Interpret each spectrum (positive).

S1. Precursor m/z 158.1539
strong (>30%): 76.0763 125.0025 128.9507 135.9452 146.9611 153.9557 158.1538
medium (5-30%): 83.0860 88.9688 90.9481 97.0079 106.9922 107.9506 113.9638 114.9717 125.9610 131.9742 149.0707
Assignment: C9H20NO+; most likely C9H19NO as [M+H]+. No structure assigned. Much of the strong signal is not assigned to this ion. Retention 136 s.

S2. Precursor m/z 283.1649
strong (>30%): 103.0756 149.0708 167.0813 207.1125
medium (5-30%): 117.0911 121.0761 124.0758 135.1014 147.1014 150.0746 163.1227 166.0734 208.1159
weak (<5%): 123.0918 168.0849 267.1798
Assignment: Ion formula probably C14H23N2O4+. Retention 136 s.
Peaks: 103.0756 = C5H11O2+ | 117.0911 = C6H13O2+ | 121.0761 = C7H9N2+ | 123.0918 = C7H11N2+ | 124.0758 = C7H10NO+ | 135.1014 = C6H15O3+ | 147.1014 = C7H15O3+ | 149.0708 = C8H9N2O+ | 163.1227 = C10H15N2+ | 167.0813 = C8H11N2O2+ | 207.1125 = C11H15N2O2+

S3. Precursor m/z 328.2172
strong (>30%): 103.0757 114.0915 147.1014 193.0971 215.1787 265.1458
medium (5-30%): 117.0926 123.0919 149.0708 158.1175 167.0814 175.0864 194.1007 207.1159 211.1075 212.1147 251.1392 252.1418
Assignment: Low-mass fragments fit 117.0926 C6H13O2+. Retention 137 s.

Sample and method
Species: Homo sapiens
MS platform: Q Exactive
Study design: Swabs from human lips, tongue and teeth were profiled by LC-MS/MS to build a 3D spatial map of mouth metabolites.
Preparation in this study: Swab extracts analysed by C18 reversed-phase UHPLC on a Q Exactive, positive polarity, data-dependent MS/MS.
Material: mouth swab
Method: C18 RP-UHPLC, Q Exactive, positive mode
Title: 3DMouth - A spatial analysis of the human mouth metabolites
